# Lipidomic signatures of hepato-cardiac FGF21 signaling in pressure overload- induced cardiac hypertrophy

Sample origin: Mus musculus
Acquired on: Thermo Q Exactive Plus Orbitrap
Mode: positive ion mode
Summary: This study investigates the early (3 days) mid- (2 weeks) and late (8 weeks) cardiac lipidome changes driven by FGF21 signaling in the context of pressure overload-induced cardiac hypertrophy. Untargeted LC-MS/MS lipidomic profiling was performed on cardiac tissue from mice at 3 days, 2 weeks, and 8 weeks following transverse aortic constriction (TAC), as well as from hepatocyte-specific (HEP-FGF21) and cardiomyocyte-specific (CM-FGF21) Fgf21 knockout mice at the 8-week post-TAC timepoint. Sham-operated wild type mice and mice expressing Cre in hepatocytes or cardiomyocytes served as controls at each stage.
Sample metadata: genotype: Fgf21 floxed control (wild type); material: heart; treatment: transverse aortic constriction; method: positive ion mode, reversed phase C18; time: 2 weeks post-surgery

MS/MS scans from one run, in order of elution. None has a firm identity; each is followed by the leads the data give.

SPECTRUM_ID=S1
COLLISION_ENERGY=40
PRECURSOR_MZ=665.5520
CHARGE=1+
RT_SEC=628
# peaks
665.5497[100%](C44H73O4+ precursor) 91.0547[73%](C7H7+) 67.0550[55%](C5H7+) 57.0708[47%](C4H9+)
79.0548[45%](C6H7+) 95.0859[43%](C7H11+) 81.0705[42%](C6H9+) 105.0701[31%](C8H9+)
93.0703[30%](C7H9+) 117.0699[25%](C9H9+) 71.0862[24%](C5H11+) 131.0855[23%](C10H11+)
119.0857[18%](C9H11+) 55.0552[16%](C4H7+) 109.1013[15%](C8H13+) 69.0706[15%](C5H9+)
129.0698[14%](C10H9+) 85.1017[13%](C6H13+) 83.0861[11%](C6H11+) 97.1015[10%](C7H13+)
145.1013[10%](C11H13+) 107.0859[10%](C8H11+) 53.0395[9%](C4H5+) 355.3192[9%]
133.1012[8%](C10H13+) 143.0853[8%](C11H11+) 121.1012[7%](C9H13+) 123.1168[6%](C9H15+)
$$$$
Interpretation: Ion formula probably C44H73O4+.

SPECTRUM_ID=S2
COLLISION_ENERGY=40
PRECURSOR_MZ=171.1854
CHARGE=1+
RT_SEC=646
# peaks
100.1124[100%](C6H14N+ (loss of C4H9N)) 72.0451[12%] 89.0714[10%] 72.0814[8%](C4H10N+ (loss of C6H13N))
55.0551[5%](C4H7+) 128.1435[4%] 171.1846[3%](C10H23N2+ precursor)
$$$$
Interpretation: Likely formula C10H22N2 ([M+H]+, ion C10H23N2+). Confidence 0.89.

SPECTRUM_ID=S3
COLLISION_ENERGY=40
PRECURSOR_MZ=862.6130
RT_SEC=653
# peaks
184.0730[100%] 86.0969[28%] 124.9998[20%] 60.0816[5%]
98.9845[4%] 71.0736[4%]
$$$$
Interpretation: Low-mass fragments fit 86.0969 C5H12N+, 60.0816 C3H10N+. Formula: undetermined. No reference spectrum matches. The spectrum may be mixed.

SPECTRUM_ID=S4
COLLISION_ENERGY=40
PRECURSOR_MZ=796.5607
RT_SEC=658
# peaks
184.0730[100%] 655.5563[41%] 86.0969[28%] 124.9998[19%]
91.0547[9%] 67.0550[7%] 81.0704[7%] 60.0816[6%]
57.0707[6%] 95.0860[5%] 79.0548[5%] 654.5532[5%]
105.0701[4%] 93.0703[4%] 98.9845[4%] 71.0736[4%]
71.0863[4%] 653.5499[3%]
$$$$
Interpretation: Low-mass fragments fit 95.0860 C7H11+, 91.0547 C7H7+, 86.0969 C5H12N+, 81.0704 C6H9+, 79.0548 C6H7+, 67.0550 C5H7+, 60.0816 C3H10N+, 57.0707 C4H9+. Formula: undetermined. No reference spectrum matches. The spectrum may be mixed.

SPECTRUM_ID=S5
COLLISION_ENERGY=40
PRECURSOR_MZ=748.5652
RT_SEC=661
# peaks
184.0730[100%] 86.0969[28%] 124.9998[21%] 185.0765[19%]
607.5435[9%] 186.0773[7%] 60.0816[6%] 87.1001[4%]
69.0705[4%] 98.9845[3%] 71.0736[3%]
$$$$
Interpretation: Low-mass fragments fit 86.0969 C5H12N+, 60.0816 C3H10N+. Formula: undetermined. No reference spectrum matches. The spectrum may be mixed.

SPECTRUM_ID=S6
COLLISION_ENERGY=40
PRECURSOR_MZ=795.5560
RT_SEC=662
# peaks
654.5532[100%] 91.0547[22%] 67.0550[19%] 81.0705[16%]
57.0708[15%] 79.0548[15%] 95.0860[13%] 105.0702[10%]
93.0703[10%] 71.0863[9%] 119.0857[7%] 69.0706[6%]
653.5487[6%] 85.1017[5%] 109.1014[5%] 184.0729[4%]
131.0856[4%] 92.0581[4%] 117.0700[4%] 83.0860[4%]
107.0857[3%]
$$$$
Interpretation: Low-mass fragments fit 119.0857 C9H11+, 105.0702 C8H9+, 95.0860 C7H11+, 93.0703 C7H9+, 91.0547 C7H7+, 85.1017 C6H13+, 81.0705 C6H9+, 79.0548 C6H7+, 71.0863 C5H11+, 69.0706 C5H9+, 67.0550 C5H7+, 57.0708 C4H9+. Formula: undetermined. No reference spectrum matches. The spectrum may be mixed.

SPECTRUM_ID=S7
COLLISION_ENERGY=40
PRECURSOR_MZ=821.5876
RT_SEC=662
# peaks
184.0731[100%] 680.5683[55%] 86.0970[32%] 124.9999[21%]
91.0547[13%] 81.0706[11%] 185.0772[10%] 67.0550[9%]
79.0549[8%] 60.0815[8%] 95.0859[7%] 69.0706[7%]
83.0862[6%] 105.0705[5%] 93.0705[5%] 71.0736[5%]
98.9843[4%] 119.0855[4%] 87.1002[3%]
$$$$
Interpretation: Composition C47H83NO8P+; not identified further. Likely class: Glycerophospholipids. What was isolated is the M+1 isotope of that ion. Confidence 0.94.

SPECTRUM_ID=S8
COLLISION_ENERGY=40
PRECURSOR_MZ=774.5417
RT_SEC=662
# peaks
184.0731[100%] 86.0970[26%](C5H12N+) 124.9999[20%] 60.0816[6%](C3H10N+)
164.0079[4%] 71.0737[4%] 185.0767[4%] 120.9662[3%]
731.4959[3%] 98.9845[3%]
$$$$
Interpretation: Ion formula probably C43H78NNaO7P+. This ion alone may not settle the call. Confidence 0.89. The spectrum may be mixed.

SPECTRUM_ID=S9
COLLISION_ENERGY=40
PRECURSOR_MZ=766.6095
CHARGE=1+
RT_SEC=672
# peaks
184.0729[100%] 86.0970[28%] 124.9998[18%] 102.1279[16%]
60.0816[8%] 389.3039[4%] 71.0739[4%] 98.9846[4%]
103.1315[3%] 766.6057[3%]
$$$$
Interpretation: Low-mass fragments fit 102.1279 C6H16N+, 86.0970 C5H12N+, 60.0816 C3H10N+. Formula: undetermined. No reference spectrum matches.

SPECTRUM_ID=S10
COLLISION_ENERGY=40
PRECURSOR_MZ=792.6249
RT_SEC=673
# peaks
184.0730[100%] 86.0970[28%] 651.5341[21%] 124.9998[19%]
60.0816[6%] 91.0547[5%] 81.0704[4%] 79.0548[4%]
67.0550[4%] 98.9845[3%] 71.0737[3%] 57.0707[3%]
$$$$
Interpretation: Low-mass fragments fit 91.0547 C7H7+, 86.0970 C5H12N+, 60.0816 C3H10N+. Formula: undetermined. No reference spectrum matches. The spectrum may be mixed.

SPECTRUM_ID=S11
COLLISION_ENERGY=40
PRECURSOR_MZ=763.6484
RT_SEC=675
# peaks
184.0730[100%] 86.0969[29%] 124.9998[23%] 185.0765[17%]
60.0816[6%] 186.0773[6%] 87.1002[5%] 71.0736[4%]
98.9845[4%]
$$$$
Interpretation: Low-mass fragments fit 86.0969 C5H12N+, 60.0816 C3H10N+. Formula: undetermined. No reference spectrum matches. The spectrum may be mixed.

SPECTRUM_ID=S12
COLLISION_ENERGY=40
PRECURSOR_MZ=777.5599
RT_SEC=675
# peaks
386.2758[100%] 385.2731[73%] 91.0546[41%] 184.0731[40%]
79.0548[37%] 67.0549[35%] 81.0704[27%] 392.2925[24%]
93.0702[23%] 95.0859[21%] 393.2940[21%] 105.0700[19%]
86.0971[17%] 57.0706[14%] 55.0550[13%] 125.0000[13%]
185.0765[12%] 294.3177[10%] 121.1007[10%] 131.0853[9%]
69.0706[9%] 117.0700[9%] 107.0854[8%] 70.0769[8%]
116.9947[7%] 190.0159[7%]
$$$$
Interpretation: Ion formula probably C45H79NO7P+. Likely class: Glycerophospholipids. What was isolated is the M+1 isotope of that ion. Confidence 0.83.

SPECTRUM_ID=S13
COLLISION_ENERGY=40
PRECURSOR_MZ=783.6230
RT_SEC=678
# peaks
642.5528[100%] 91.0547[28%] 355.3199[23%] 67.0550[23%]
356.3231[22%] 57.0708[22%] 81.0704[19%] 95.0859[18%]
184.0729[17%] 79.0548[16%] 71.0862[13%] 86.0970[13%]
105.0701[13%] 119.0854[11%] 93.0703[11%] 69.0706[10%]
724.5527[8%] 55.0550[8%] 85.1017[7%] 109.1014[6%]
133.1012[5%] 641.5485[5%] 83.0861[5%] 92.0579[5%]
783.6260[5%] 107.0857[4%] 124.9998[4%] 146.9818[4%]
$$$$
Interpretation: Low-mass fragments fit 133.1012 C10H13+, 119.0854 C9H11+, 109.1014 C8H13+, 105.0701 C8H9+, 95.0859 C7H11+, 93.0703 C7H9+, 91.0547 C7H7+, 86.0970 C5H12N+, 85.1017 C6H13+, 83.0861 C6H11+, 81.0704 C6H9+, 79.0548 C6H7+, 71.0862 C5H11+, 69.0706 C5H9+, 67.0550 C5H7+, 57.0708 C4H9+, 55.0550 C4H7+. Formula: undetermined. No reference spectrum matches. The spectrum may be mixed.

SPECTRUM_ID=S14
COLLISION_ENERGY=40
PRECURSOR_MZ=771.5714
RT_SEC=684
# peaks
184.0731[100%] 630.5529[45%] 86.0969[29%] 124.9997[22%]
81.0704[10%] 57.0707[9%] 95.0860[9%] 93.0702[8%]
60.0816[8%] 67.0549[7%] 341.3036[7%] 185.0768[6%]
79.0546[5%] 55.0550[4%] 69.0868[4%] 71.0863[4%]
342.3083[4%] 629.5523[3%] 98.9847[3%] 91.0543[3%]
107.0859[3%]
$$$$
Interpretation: Composition C43H81NO8P+; not identified further. What was isolated is the M+1 isotope of that ion. Confidence 0.97.

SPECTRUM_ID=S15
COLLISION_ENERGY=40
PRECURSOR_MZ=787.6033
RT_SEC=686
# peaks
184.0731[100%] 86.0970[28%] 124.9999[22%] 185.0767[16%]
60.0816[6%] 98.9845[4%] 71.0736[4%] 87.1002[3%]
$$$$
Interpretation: Composition C44H85NO8P+; not identified further. What was isolated is the M+1 isotope of that ion. Confidence 0.97.
